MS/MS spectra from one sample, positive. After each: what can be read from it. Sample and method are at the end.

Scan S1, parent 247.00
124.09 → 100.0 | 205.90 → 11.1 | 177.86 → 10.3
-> Reads as inorganic or metal-containing ion. This scan alone may not settle the call. Eluted at 991 s.

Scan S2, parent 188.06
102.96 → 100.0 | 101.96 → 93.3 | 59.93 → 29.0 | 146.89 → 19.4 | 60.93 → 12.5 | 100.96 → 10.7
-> Reads as inorganic or metal-containing ion. This scan alone may not settle the call. Eluted at 991 s.

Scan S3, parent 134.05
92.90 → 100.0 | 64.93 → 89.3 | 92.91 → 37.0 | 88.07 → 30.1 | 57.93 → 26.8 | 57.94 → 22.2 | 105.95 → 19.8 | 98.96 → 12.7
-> Reads as inorganic or metal-containing ion. This scan alone may not settle the call. Eluted at 991 s.

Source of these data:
MS platform: ABI Sciex 5600 TripleTOF
Run type: standard
This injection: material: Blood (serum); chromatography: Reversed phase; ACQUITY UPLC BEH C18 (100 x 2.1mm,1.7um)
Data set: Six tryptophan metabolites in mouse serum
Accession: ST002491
